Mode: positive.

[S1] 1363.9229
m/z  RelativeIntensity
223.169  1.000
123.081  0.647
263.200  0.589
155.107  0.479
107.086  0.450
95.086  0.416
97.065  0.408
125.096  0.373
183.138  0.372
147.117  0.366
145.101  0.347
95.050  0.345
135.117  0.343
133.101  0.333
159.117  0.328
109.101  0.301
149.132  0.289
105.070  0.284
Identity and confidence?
Best ion formula, uncertain: C76H131O20+. Eluted at 20.6 min.
Fragment ions: 183.138 C11H19O2+ | 159.117 C12H15+ | 155.107 C9H15O2+ | 149.132 C11H17+ | 147.117 C11H15+ | 145.101 C11H13+ | 135.117 C10H15+ | 133.101 C10H13+ | 125.096 C8H13O+ | 123.081 C8H11O+ | 109.101 C8H13+ | 107.086 C8H11+ | 105.070 C8H9+ | 97.065 C6H9O+ | 95.086 C7H11+ | 95.050 C6H7O+

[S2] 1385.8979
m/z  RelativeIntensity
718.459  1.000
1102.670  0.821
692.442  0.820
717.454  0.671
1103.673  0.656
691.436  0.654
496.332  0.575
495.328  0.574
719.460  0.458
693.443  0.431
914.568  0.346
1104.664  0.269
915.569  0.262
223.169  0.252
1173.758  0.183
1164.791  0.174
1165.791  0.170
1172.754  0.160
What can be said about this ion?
Best ion formula, uncertain: C76H130NaO20+. Eluted at 20.6 min.

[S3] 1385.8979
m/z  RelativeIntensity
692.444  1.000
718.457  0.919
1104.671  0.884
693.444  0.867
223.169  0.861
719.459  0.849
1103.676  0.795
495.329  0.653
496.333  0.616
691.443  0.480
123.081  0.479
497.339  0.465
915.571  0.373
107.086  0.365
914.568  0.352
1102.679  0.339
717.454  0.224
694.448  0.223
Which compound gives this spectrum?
Best ion formula, uncertain: C76H130NaO20+. A better scan would help confirm this. Eluted at 20.6 min.
Fragment ions: 1102.679 C59H99NaO17+• | 497.339 C33H46NaO2+ | 496.333 C33H45NaO2+• | 223.169 C12H24NaO2+ | 123.081 C8H11O+ | 107.086 C8H11+
Candidates for C76H130O20 [M+Na]+, with the chance of each: hurghadolide A, COC1CC(C)OC(CCC(C)C(O)C(C)C2OC(=O)C=CC(C)=CCC(O)CC3C=CCC(CC(OC)C(C)C(O)CC(O)C(C)C(C(C)C(O)C(C)CCC4CC(OC)CC(C)O4)OC(=O)C(C)=CCC(O)CC4C=CCC(CC(OC)C(C)C(O)CC(O)C2C)O4)O3)C1 (0.22) | something else (0.78)

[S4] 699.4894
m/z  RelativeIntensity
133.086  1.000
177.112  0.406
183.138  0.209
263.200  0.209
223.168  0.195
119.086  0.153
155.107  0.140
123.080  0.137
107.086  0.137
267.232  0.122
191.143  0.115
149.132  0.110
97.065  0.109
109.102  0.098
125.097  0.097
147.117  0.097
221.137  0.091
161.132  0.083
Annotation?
Low-mass fragments fit 147.117 C11H15+, 125.097 C8H13O+, 119.086 C9H11+, 109.102 C8H13+, 107.086 C8H11+, 97.065 C6H9O+. Formula: undetermined. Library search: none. Eluted at 20.6 min.

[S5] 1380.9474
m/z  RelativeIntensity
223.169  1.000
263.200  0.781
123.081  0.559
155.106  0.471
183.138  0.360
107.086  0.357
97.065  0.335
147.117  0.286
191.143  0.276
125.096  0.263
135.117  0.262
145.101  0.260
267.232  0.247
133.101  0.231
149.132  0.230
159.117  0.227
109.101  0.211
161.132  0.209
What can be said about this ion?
Best ion formula, uncertain: C76H134NO20+. Eluted at 20.7 min.
Fragment ions: 267.232 C17H31O2+ | 161.132 C12H17+ | 159.117 C12H15+ | 155.106 C9H15O2+ | 149.132 C11H17+ | 147.117 C11H15+ | 145.101 C11H13+ | 135.117 C10H15+ | 133.101 C10H13+ | 125.096 C8H13O+ | 123.081 C8H11O+ | 109.101 C8H13+ | 107.086 C8H11+ | 97.065 C6H9O+

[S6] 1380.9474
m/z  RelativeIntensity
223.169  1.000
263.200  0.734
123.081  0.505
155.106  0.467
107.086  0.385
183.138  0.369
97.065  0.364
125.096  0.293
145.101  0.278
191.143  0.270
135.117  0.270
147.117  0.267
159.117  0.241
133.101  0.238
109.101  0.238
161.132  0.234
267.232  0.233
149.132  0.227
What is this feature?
Best ion formula, uncertain: C76H134NO20+. Eluted at 20.7 min.
Fragment ions: 267.232 C17H31O2+ | 183.138 C11H19O2+ | 161.132 C12H17+ | 159.117 C12H15+ | 155.106 C9H15O2+ | 149.132 C11H17+ | 147.117 C11H15+ | 145.101 C11H13+ | 135.117 C10H15+ | 133.101 C10H13+ | 125.096 C8H13O+ | 123.081 C8H11O+ | 109.101 C8H13+ | 107.086 C8H11+ | 97.065 C6H9O+

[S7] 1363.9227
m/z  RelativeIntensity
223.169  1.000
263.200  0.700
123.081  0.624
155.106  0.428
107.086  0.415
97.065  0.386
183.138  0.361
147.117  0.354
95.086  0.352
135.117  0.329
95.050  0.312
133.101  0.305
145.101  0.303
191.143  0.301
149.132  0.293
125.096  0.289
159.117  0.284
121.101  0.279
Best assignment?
Best ion formula, uncertain: C76H131O20+. Eluted at 20.7 min.
Fragment ions: 183.138 C11H19O2+ | 159.117 C12H15+ | 155.106 C9H15O2+ | 149.132 C11H17+ | 147.117 C11H15+ | 145.101 C11H13+ | 135.117 C10H15+ | 133.101 C10H13+ | 125.096 C8H13O+ | 123.081 C8H11O+ | 121.101 C9H13+ | 107.086 C8H11+ | 97.065 C6H9O+ | 95.086 C7H11+ | 95.050 C6H7O+

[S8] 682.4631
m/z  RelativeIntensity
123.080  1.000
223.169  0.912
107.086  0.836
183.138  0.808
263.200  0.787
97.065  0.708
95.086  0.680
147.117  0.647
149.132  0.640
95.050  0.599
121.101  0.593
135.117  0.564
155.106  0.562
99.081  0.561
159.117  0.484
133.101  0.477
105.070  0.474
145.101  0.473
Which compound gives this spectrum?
Low-mass fragments fit 159.117 C12H15+, 145.101 C11H13+, 135.117 C10H15+, 133.101 C10H13+, 121.101 C9H13+, 107.086 C8H11+, 105.070 C8H9+, 99.081 C6H11O+, 97.065 C6H9O+, 95.086 C7H11+, 95.050 C6H7O+. Formula: undetermined. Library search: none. Eluted at 20.7 min.

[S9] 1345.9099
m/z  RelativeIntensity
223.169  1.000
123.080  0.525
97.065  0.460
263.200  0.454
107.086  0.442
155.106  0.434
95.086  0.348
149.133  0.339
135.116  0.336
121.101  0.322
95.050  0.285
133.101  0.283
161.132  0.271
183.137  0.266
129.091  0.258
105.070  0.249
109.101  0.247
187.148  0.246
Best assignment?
Best ion formula, uncertain: C76H129O19+. Eluted at 20.7 min.
Fragment ions: 187.148 C14H19+ | 161.132 C12H17+ | 149.133 C11H17+ | 135.116 C10H15+ | 133.101 C10H13+ | 129.091 C7H13O2+ | 123.080 C8H11O+ | 121.101 C9H13+ | 109.101 C8H13+ | 107.086 C8H11+ | 105.070 C8H9+ | 97.065 C6H9O+ | 95.086 C7H11+ | 95.050 C6H7O+

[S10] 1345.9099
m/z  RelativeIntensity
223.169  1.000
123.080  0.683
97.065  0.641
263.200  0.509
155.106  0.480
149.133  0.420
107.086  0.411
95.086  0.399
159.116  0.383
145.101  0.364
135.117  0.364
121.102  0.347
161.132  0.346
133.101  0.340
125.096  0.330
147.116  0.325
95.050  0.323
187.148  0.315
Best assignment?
Best ion formula, uncertain: C76H129O19+. Eluted at 20.7 min.
Fragment ions: 161.132 C12H17+ | 155.106 C9H15O2+ | 149.133 C11H17+ | 147.116 C11H15+ | 145.101 C11H13+ | 135.117 C10H15+ | 125.096 C8H13O+ | 123.080 C8H11O+ | 121.102 C9H13+ | 107.086 C8H11+ | 97.065 C6H9O+ | 95.086 C7H11+ | 95.050 C6H7O+

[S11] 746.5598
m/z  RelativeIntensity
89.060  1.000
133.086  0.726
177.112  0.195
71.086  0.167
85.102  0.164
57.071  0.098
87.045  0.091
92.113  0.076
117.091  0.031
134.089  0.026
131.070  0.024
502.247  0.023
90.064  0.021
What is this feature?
Likely formula C37H76O13 ([M+NH4]+, ion C37H80NO13+). Class: Organooxygen compounds. Eluted at 20.7 min.
Fragment ions: 133.086 C6H13O3+ | 89.060 C4H9O2+ | 87.045 C4H7O2+ | 85.102 C6H13+ | 71.086 C5H11+ | 57.071 C4H9+
Candidates for C37H76O13 [M+NH4]+, with the chance of each: CCCCCCCCCCCCCOCCOCCOCCOCCOCCOCCOCCOCCOCCOCCOCCOCCO (0.46) | CC(C)CCCCCCCCCCOCCOCCOCCOCCOCCOCCOCCOCCOCCOCCOCCOCCO (0.04) | something else (0.50)

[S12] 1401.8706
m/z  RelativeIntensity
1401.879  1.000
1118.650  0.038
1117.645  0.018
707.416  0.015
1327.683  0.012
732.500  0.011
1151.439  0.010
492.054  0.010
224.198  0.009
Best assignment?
Best ion formula, uncertain: C76H130KO20+. This ion alone may not settle the call. Eluted at 20.7 min.

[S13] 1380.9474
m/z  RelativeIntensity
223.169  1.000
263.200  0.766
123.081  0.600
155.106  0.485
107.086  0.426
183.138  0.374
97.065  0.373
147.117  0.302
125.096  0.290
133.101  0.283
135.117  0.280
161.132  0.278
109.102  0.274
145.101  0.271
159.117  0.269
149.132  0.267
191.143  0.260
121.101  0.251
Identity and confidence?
Best ion formula, uncertain: C76H134NO20+. Eluted at 20.7 min.
Fragment ions: 191.143 C13H19O+ | 183.138 C11H19O2+ | 161.132 C12H17+ | 159.117 C12H15+ | 155.106 C9H15O2+ | 149.132 C11H17+ | 147.117 C11H15+ | 145.101 C11H13+ | 135.117 C10H15+ | 133.101 C10H13+ | 125.096 C8H13O+ | 123.081 C8H11O+ | 121.101 C9H13+ | 109.102 C8H13+ | 107.086 C8H11+ | 97.065 C6H9O+

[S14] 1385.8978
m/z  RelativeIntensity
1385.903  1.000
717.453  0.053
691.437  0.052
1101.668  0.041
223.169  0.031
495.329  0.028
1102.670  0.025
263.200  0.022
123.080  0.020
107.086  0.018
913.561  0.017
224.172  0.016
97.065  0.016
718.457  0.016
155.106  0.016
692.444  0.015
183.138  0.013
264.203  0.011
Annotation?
Likely formula C76H130O20 ([M+Na]+, ion C76H130NaO20+). This ion alone may not settle the call. Eluted at 20.7 min.
Fragment ions: 1385.903 precursor | 495.329 C35H43O2+ | 263.200 C17H27O2+ | 183.138 C11H19O2+ | 155.106 C9H15O2+ | 123.080 C8H11O+ | 107.086 C8H11+ | 97.065 C6H9O+

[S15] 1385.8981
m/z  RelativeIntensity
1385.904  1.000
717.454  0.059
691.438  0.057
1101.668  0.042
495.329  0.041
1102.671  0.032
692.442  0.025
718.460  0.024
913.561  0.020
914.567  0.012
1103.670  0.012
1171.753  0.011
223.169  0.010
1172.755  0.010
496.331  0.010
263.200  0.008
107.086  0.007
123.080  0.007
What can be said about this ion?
Likely formula C76H130O20 ([M+Na]+, ion C76H130NaO20+). Eluted at 20.7 min.

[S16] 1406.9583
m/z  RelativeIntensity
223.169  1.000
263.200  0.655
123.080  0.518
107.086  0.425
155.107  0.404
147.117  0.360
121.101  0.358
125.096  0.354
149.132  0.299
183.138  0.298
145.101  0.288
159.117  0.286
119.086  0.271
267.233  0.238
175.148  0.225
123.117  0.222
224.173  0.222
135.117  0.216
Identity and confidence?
Best ion formula, uncertain: C78H136NO20+. Eluted at 20.7 min.
Fragment ions: 267.233 C17H31O2+ | 263.200 C17H27O2+ | 183.138 C11H19O2+ | 175.148 C13H19+ | 159.117 C12H15+ | 155.107 C9H15O2+ | 147.117 C11H15+ | 145.101 C11H13+ | 135.117 C10H15+ | 125.096 C8H13O+ | 123.117 C9H15+ | 123.080 C8H11O+ | 121.101 C9H13+ | 119.086 C9H11+ | 107.086 C8H11+

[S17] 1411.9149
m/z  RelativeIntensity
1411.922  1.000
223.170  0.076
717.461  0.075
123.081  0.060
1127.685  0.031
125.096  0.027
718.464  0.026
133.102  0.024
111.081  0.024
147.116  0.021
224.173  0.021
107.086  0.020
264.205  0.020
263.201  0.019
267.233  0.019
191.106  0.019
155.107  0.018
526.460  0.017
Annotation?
[M+Na]+ of C78H132O20; a weak lead is COC1CC(C)OC(CCC(C)C(O)C(C)C(O)C(C)C2CC(O)C(C)C(OC)CC3CC=CC(CC(O)CC=C(C)C=CC(=O)OC(C(C)C(O)C(C)C(O)C(C)CCC4CC(OC)CC(C)O4)CC(O)C(C)C(OC)CC4CC=CC(CC(O)CC=C(C)C=CC(=O)O2)O4)O3)C1 or something close to it. This ion alone may not settle the call. Eluted at 20.7 min.
Fragment ions: 1411.922 precursor | 1127.685 C61H100NaO17+ | 267.233 C17H31O2+ | 263.201 C17H27O2+ | 223.170 C14H23O2+ | 155.107 C9H15O2+ | 147.116 C11H15+ | 133.102 C10H13+ | 125.096 C8H13O+ | 123.081 C8H11O+ | 111.081 C7H11O+ | 107.086 C8H11+

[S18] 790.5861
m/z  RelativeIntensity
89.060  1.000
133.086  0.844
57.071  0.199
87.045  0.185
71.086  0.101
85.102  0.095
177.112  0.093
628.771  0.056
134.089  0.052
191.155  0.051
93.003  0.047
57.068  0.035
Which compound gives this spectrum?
Best ion formula, uncertain: C39H84NO14+. Eluted at 20.7 min.
Fragment ions: 177.112 C8H17O4+ | 133.086 C6H13O3+ | 89.060 C4H9O2+ | 87.045 C4H7O2+ | 85.102 C6H13+ | 71.086 C5H11+ | 57.071 C4H9+
Candidates for C39H80O14 [M+NH4]+, with the chance of each: CCCCCCCCCCCCCOCCOCCOCCOCCOCCOCCOCCOCCOCCOCCOCCOCCOCCO (0.47) | something else (0.53)

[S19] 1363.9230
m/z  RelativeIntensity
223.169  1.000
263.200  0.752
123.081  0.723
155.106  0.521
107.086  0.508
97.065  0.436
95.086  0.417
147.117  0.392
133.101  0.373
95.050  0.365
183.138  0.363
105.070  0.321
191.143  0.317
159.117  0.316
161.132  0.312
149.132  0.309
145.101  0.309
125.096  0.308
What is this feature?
Best ion formula, uncertain: C76H131O20+. Eluted at 20.7 min.
Fragment ions: 183.138 C11H19O2+ | 161.132 C12H17+ | 159.117 C12H15+ | 155.106 C9H15O2+ | 149.132 C11H17+ | 147.117 C11H15+ | 145.101 C11H13+ | 133.101 C10H13+ | 125.096 C8H13O+ | 123.081 C8H11O+ | 107.086 C8H11+ | 105.070 C8H9+ | 97.065 C6H9O+ | 95.086 C7H11+ | 95.050 C6H7O+

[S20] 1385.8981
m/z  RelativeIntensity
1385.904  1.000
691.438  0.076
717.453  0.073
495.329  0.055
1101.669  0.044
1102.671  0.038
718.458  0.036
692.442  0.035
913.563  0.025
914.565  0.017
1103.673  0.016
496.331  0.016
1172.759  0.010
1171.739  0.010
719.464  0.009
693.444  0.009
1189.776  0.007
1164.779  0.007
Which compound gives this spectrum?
Likely formula C76H130O20 ([M+Na]+, ion C76H130NaO20+). Eluted at 20.7 min.

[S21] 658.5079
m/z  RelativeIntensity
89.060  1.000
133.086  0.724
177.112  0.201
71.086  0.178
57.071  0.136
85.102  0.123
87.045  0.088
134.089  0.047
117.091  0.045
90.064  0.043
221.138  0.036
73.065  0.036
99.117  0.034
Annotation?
[M+NH4]+ of C33H68O11; a weak lead is C13-Alcohol-10-ethoxylate, CCCCCCCCCCCCCOCCOCCOCCOCCOCCOCCOCCOCCOCCOCCO or something close to it. Class: Organooxygen compounds. Eluted at 20.7 min.
Fragment ions: 177.112 C8H17O4+ | 133.086 C6H13O3+ | 117.091 C6H13O2+ | 89.060 C4H9O2+ | 87.045 C4H7O2+ | 85.102 C6H13+ | 71.086 C5H11+ | 57.071 C4H9+
Candidates for C33H68O11 [M+NH4]+, with the chance of each: C13-Alcohol-10-ethoxylate, CCCCCCCCCCCCCOCCOCCOCCOCCOCCOCCOCCOCCOCCOCCO (0.38) | CC(C)CCCCCCCCCCOCCOCCOCCOCCOCCOCCOCCOCCOCCOCCO (0.04) | something else (0.58)

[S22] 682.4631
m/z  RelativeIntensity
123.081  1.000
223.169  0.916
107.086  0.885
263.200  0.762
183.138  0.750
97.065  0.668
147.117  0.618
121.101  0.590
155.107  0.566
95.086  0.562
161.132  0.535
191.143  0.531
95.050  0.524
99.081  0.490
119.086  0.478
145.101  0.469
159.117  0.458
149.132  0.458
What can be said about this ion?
Ranked ion formulas (unconfirmed): C36H64N3O9+ (score 0.51, explains 95%). If C36H64N3O9+: fragment formulas: 183.138 C11H19O2+, 161.132 C12H17+, 159.117 C12H15+, 155.107 C9H15O2+, 149.132 C11H17+, 147.117 C11H15+, 145.101 C11H13+, 123.081 C8H11O+, 121.101 C9H13+, 119.086 C9H11+, 107.086 C8H11+, 99.081 C6H11O+, 97.065 C6H9O+, 95.086 C7H11+, 95.050 C6H7O+. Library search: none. Eluted at 20.7 min.

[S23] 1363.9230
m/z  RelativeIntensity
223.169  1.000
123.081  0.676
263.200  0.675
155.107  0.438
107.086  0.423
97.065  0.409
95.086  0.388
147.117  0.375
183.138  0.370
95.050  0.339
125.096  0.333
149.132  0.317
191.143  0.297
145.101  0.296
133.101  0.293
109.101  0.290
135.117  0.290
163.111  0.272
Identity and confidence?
Best ion formula, uncertain: C76H131O20+. Eluted at 20.8 min.
Fragment ions: 191.143 C13H19O+ | 163.111 C11H15O+ | 155.107 C9H15O2+ | 149.132 C11H17+ | 147.117 C11H15+ | 145.101 C11H13+ | 135.117 C10H15+ | 133.101 C10H13+ | 125.096 C8H13O+ | 123.081 C8H11O+ | 109.101 C8H13+ | 107.086 C8H11+ | 97.065 C6H9O+ | 95.086 C7H11+ | 95.050 C6H7O+

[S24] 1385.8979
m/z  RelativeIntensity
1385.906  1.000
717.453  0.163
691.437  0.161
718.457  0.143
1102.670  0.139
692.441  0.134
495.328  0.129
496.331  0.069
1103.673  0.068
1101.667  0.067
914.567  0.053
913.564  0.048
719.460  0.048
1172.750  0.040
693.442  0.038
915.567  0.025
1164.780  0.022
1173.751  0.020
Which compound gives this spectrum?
Likely formula C76H130O20 ([M+Na]+, ion C76H130NaO20+). Eluted at 20.8 min.

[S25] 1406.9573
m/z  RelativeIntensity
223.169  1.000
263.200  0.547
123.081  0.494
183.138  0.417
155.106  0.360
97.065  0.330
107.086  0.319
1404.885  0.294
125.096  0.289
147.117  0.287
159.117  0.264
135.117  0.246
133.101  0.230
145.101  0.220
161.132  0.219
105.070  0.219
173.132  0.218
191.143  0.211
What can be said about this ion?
Best ion formula, uncertain: C78H136NO20+. Eluted at 20.8 min.
Fragment ions: 183.138 C11H19O2+ | 173.132 C13H17+ | 161.132 C12H17+ | 159.117 C12H15+ | 155.106 C9H15O2+ | 147.117 C11H15+ | 145.101 C11H13+ | 135.117 C10H15+ | 133.101 C10H13+ | 125.096 C8H13O+ | 123.081 C8H11O+ | 107.086 C8H11+ | 105.070 C8H9+ | 97.065 C6H9O+

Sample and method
Source: Theonella swinhoei
Instrument: Q Exactive
Preparation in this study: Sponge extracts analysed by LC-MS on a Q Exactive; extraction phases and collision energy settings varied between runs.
This injection: material: sponge tissue
Study: Theonella swinhoei (white chemotype)
